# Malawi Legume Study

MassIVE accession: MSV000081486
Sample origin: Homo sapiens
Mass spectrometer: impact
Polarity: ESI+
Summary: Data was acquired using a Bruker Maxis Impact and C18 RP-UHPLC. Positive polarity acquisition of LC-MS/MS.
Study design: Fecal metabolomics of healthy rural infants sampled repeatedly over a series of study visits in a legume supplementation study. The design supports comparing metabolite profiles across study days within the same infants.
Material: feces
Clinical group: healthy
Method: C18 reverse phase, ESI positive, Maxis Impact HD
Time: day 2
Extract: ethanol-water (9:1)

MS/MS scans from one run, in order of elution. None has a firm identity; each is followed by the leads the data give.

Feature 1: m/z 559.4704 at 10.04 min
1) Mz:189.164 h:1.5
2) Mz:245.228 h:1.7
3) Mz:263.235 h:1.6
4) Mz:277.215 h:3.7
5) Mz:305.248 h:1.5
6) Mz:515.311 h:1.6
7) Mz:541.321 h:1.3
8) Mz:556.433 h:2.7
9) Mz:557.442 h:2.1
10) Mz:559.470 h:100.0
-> Tentative composition C36H63O4+. A better scan would help confirm this.

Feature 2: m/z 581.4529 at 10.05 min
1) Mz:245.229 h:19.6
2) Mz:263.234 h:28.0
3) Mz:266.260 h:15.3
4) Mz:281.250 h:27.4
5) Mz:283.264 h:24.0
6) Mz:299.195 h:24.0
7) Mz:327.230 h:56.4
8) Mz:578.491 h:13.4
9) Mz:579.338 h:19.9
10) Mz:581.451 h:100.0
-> Tentative composition C36H62NaO4+. A better scan would help confirm this.
Candidates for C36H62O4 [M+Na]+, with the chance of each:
- CCCCCC=CCC=CCC=CCC=CCCCC(=O)OC(CCCCCCCCCCCCC)CC(=O)O, p=0.05
- CCCCCC=CCC=CCC=CCC=CCCCC(=O)OC(CCCCCCCCCCCCCC)C(=O)O, p=0.05
- CCCCCC=CCC=CCC=CCC=CCCCC(=O)OC(CCCCCCCC)CCCCCCC(=O)O, p=0.04
- CCCCCC=CCC=CCC=CCC=CCCCC(=O)OC(CCCCCCCCC)CCCCCC(=O)O, p=0.03
- CCCCCC=CCC=CCC=CCC=CCCCC(=O)OC(CCCCC)CCCCCCCCCC(=O)O, p=0.03
- something else, p=0.80
Peak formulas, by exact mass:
- m/z 581.451 C36H62NaO4+ precursor
- m/z 299.195 C18H28NaO2+
- m/z 283.264 C18H35O2+
- m/z 281.250 C18H33O2+
- m/z 263.234 C16H32NaO+
- m/z 245.229 C18H29+

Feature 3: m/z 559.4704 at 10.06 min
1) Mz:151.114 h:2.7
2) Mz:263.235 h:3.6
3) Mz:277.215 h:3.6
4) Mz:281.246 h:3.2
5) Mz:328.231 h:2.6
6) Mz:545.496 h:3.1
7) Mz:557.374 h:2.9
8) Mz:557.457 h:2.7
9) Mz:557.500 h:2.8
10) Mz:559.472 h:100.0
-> Tentative composition C36H63O4+. A better scan would help confirm this.

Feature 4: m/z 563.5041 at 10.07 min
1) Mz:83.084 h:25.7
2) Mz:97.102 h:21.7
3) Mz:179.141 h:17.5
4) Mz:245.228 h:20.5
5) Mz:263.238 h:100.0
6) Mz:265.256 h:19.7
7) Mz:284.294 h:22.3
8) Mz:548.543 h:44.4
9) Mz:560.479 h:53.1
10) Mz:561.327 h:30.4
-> Ion formula C36H67O4+; adduct and structure open.

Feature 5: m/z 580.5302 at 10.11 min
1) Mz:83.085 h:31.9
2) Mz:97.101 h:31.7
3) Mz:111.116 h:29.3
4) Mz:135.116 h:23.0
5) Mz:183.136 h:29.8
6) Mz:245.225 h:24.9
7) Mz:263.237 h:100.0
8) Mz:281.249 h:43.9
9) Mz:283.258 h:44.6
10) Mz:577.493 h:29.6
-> Tentative composition C36H70NO4+.
Candidates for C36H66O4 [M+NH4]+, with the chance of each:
- FAHFA 36:2, CCCCCC=CCC=CCCCCCCCC(=O)OC(CCCCCCCCC)CCCCCCCC(=O)O, p=0.17
- [(Z)-octadec-9-enoyl] (Z)-octadec-9-eneperoxoate, CCCCCCCCC=CCCCCCCCC(=O)OOC(=O)CCCCCCCC=CCCCCCCCC, p=0.11
- something else, p=0.72
Peak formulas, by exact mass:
- m/z 281.249 C18H33O2+
- m/z 263.237 C18H31O+
- m/z 245.225 C18H29+
- m/z 183.136 C11H19O2+
- m/z 135.116 C10H15+
- m/z 111.116 C8H15+
- m/z 97.101 C7H13+
- m/z 83.085 C6H11+

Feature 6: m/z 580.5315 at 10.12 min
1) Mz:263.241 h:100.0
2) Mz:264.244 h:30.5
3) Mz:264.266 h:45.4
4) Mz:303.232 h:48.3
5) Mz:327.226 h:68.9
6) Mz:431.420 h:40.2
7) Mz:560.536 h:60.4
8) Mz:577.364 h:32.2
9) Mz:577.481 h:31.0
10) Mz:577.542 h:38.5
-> Tentative composition C36H70NO4+. A better scan would help confirm this. Some main peaks are unassigned, so the spectrum may be mixed.

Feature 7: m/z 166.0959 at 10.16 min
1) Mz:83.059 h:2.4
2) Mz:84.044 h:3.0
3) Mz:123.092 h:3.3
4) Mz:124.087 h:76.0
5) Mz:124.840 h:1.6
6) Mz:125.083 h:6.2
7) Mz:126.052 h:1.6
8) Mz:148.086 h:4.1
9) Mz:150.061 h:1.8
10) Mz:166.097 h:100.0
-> C8H12N3O+; most likely C8H11N3O as [M+H]+. No structure assigned.
Candidates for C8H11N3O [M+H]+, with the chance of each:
- CC(=O)Nc1ccc(C)c(N)n1 (in silico), p=0.08
- CC(=O)Nc1cc(C)cc(N)n1 (in silico), p=0.04
- CC(=O)Nc1nc(N)ccc1C (in silico), p=0.03
- something else, p=0.85
Peak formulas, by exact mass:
- m/z 166.097 C8H12N3O+ precursor
- m/z 148.086 C8H10N3+ (loss of H2O)
- m/z 124.087 C6H10N3+ (loss of C2H2O)
- m/z 123.092 C7H11N2+ (loss of HNCO)

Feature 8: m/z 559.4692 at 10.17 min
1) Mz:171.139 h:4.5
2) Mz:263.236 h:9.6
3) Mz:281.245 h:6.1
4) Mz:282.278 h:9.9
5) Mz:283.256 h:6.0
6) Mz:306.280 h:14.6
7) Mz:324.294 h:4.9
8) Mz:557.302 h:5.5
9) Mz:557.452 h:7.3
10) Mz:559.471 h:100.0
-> Tentative composition C36H63O4+. A better scan would help confirm this.

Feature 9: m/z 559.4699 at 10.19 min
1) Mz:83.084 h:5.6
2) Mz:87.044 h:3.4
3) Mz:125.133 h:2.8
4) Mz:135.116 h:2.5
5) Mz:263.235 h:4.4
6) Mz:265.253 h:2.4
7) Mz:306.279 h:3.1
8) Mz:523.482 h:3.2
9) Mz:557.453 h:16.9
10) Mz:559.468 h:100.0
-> Tentative composition C36H63O4+. A better scan would help confirm this.

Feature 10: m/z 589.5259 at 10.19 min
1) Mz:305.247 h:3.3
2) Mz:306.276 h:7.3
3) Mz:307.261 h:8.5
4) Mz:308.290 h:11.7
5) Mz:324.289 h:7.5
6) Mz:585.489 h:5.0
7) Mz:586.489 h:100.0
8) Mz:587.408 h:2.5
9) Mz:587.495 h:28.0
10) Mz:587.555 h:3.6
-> Tentative composition C38H69O4+. A better scan would help confirm this. Some main peaks are unassigned, so the spectrum may be mixed.

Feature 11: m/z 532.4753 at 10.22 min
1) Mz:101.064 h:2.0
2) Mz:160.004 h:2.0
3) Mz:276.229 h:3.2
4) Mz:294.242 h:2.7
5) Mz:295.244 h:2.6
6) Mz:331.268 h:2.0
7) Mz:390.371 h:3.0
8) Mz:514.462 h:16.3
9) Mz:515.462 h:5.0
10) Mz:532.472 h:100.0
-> Tentative composition C34H62NO3+.
Peak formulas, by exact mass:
- m/z 532.472 C34H62NO3+ precursor
- m/z 514.462 C34H60NO2+ (loss of H2O)
- m/z 390.371 C26H48NO+ (loss of C8H14O2)
- m/z 294.242 C18H32NO2+
- m/z 276.229 C18H30NO+

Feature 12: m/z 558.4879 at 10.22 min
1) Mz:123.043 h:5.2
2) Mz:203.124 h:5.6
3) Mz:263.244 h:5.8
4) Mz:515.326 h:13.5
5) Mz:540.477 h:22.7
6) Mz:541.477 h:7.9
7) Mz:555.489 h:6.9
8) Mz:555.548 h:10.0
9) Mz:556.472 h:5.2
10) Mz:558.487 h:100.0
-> Tentative composition C36H64NO3+.

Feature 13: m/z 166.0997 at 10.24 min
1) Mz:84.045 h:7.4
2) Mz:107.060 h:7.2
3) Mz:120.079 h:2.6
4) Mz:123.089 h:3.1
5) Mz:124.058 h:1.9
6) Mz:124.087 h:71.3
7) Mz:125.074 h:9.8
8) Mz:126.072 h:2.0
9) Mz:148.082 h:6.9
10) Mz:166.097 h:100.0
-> C8H12N3O+; most likely C8H11N3O as [M+H]+. No structure assigned.
Candidates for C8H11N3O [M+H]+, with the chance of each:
- CC(=O)Nc1ccc(C)c(N)n1 (in silico), p=0.08
- N-(2,4-diaminophenyl)acetamide, CC(=O)Nc1ccc(N)cc1N, p=0.08
- CC(=O)Nc1nc(N)ccc1C (in silico), p=0.04
- CC(=O)Nc1cc(C)cc(N)n1 (in silico), p=0.04
- something else, p=0.76
Peak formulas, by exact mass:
- m/z 166.097 C8H12N3O+ precursor
- m/z 124.087 C6H10N3+ (loss of C2H2O)
- m/z 107.060 C6H7N2+ (loss of C2H5NO)
- m/z 84.045 C4H6NO+ (loss of C4H6N2)

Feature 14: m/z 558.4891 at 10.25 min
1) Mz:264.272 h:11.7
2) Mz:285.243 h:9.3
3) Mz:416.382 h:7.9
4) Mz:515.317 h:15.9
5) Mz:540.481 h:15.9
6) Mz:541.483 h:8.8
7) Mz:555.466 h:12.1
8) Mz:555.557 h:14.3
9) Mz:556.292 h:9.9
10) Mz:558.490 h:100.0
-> Tentative composition C36H64NO3+. A better scan would help confirm this.

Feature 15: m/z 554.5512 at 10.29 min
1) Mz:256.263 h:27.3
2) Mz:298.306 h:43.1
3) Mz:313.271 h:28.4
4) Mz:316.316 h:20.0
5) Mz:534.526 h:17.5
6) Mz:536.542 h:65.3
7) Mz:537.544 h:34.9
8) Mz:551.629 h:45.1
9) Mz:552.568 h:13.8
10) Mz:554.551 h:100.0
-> Tentative composition C35H72NO3+.

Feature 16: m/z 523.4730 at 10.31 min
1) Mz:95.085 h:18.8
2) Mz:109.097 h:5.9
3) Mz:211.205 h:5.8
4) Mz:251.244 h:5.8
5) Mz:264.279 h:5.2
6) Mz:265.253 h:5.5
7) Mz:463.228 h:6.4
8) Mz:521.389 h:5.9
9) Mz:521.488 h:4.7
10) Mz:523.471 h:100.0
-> Tentative composition C33H63O4+.

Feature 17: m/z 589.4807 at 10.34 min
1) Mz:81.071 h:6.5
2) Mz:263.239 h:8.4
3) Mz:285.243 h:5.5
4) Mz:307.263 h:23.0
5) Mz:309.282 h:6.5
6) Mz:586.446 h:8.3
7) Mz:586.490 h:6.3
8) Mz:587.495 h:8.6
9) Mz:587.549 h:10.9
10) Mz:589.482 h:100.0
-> Small ions: 81.071 C6H9+. Formula: undetermined. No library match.

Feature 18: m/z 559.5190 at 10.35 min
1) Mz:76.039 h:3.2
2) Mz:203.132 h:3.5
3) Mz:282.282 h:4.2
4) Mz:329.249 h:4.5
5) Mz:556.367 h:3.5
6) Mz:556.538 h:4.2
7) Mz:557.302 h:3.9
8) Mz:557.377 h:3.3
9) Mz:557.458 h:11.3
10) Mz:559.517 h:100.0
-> Tentative composition C34H68N2NaO2+. This ion alone may not settle the call.

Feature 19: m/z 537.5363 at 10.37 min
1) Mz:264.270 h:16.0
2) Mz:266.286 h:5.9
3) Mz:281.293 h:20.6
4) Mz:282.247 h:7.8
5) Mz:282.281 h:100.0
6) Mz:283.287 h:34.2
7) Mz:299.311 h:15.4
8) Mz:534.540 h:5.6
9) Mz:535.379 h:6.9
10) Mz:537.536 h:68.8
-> [M+H]+ of C34H68N2O2; a weak lead is N-[2-(hexadecanoylamino)ethyl]hexadecanamide, CCCCCCCCCCCCCCCC(=O)NCCNC(=O)CCCCCCCCCCCCCCC or something close to it. Likely class: Fatty Acyls. A better scan would help confirm this.
Candidates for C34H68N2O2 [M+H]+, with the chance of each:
- N-[2-(hexadecanoylamino)ethyl]hexadecanamide, CCCCCCCCCCCCCCCC(=O)NCCNC(=O)CCCCCCCCCCCCCCC, p=0.59
- something else, p=0.41
Peak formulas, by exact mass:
- m/z 537.536 C34H69N2O2+ precursor
- m/z 282.281 C18H36NO+
- m/z 281.293 C18H37N2+
- m/z 266.286 C18H36N+
- m/z 264.270 C18H34N+

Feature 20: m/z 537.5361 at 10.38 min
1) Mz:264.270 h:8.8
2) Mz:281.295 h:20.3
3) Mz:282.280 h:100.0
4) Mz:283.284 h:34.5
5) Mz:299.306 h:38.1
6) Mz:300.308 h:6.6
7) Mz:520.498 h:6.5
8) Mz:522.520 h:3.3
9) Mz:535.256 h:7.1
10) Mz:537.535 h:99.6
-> [M+H]+ of C34H68N2O2; a weak lead is N-[2-(hexadecanoylamino)ethyl]hexadecanamide, CCCCCCCCCCCCCCCC(=O)NCCNC(=O)CCCCCCCCCCCCCCC or something close to it. Likely class: Fatty Acyls.
Candidates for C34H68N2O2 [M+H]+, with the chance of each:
- N-[2-(hexadecanoylamino)ethyl]hexadecanamide, CCCCCCCCCCCCCCCC(=O)NCCNC(=O)CCCCCCCCCCCCCCC, p=0.64
- something else, p=0.36
Peak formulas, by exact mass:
- m/z 537.535 C34H69N2O2+ precursor
- m/z 299.306 C18H39N2O+
- m/z 282.280 C18H36NO+
- m/z 281.295 C18H37N2+
- m/z 264.270 C18H34N+

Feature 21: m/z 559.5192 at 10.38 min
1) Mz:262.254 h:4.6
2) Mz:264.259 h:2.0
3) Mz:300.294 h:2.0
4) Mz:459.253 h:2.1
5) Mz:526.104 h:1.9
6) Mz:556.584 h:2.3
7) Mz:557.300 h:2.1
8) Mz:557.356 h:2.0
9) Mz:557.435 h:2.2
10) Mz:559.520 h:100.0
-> Tentative composition C34H68N2NaO2+. This ion alone may not settle the call.

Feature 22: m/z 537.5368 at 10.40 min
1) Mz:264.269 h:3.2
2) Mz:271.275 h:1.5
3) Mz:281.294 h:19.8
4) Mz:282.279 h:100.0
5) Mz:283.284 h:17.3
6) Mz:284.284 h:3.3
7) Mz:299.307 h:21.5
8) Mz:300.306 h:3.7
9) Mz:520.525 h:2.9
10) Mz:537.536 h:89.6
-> [M+H]+ of C34H68N2O2; a weak lead is N-[2-(hexadecanoylamino)ethyl]hexadecanamide, CCCCCCCCCCCCCCCC(=O)NCCNC(=O)CCCCCCCCCCCCCCC or something close to it. Likely class: Fatty Acyls.
Candidates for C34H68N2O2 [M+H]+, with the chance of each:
- N-[2-(hexadecanoylamino)ethyl]hexadecanamide, CCCCCCCCCCCCCCCC(=O)NCCNC(=O)CCCCCCCCCCCCCCC, p=0.68
- something else, p=0.32
Peak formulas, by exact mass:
- m/z 537.536 C34H69N2O2+ precursor
- m/z 299.307 C18H39N2O+
- m/z 282.279 C18H36NO+
- m/z 281.294 C18H37N2+

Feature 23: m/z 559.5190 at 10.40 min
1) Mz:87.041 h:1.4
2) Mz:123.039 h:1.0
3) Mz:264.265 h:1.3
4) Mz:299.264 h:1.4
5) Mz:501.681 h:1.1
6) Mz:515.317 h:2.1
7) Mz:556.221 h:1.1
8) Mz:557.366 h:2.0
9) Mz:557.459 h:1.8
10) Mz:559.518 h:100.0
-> Ion formula C34H68N2NaO2+; adduct and structure open. This ion alone may not settle the call.

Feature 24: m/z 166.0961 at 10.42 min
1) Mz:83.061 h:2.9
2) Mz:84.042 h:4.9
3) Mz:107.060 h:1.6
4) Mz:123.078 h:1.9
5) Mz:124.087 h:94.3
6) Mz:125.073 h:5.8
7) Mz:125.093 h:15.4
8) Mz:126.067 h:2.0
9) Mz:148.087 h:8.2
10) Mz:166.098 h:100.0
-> C8H12N3O+; most likely C8H11N3O as [M+H]+. No structure assigned.
Candidates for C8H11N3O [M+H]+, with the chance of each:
- CC(=O)Nc1ccc(C)c(N)n1 (in silico), p=0.08
- CC(=O)Nc1cc(C)cc(N)n1 (in silico), p=0.04
- CC(=O)Nc1nc(N)ccc1C (in silico), p=0.03
- something else, p=0.85
Peak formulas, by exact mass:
- m/z 166.098 C8H12N3O+ precursor
- m/z 148.087 C8H10N3+ (loss of H2O)
- m/z 124.087 C6H10N3+ (loss of C2H2O)

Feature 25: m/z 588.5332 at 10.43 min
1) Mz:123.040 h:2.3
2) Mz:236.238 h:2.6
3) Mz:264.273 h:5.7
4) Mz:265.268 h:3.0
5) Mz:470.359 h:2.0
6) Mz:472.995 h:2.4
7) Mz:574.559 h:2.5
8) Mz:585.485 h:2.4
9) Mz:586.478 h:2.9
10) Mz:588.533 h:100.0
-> Tentative composition C38H70NO3+. A better scan would help confirm this.

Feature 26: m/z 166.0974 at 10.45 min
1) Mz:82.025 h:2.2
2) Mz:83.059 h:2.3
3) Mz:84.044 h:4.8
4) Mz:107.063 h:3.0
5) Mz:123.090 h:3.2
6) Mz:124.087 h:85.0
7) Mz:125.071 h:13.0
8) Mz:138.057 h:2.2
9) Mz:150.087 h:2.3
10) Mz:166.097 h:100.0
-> C8H12N3O+; most likely C8H11N3O as [M+H]+. No structure assigned.
Candidates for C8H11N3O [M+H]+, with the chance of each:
- CC(=O)Nc1ccc(C)c(N)n1 (in silico), p=0.08
- CC(=O)Nc1cc(C)cc(N)n1 (in silico), p=0.04
- CC(=O)Nc1nc(N)ccc1C (in silico), p=0.03
- something else, p=0.85
Peak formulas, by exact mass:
- m/z 166.097 C8H12N3O+ precursor
- m/z 125.071 C6H9N2O+ (loss of C2H3N)
- m/z 124.087 C6H10N3+ (loss of C2H2O)
- m/z 84.044 C4H6NO+ (loss of C4H6N2)

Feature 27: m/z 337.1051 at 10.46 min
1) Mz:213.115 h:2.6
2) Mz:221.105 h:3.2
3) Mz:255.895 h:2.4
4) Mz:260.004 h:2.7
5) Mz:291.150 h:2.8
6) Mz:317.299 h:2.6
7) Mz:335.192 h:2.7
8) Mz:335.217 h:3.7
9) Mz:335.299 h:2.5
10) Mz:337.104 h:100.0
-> Tentative composition C18H18NaO5+. A better scan would help confirm this.

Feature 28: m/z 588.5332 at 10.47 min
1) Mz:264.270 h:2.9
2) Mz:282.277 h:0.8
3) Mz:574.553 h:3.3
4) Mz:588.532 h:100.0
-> Ion formula C36H71NNaO3+; adduct and structure open. Likely class: Sphingolipids. This ion alone may not settle the call.
Peak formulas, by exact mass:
- m/z 588.532 C36H71NNaO3+ precursor
- m/z 282.277 C18H36NO+
- m/z 264.270 C18H34N+

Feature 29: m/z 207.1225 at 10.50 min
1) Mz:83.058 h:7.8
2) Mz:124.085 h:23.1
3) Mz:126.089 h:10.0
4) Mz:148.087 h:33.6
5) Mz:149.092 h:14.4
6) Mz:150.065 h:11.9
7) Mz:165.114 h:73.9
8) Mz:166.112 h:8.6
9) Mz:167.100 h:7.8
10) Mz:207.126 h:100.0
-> C10H15N4O+; most likely C10H14N4O as [M+H]+. No structure assigned.
Peak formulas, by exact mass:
- m/z 207.126 C10H15N4O+ precursor
- m/z 165.114 C8H13N4+ (loss of C2H2O)
- m/z 150.065 C7H8N3O+ (loss of C3H7N)
- m/z 148.087 C8H10N3+ (loss of C2H5NO)
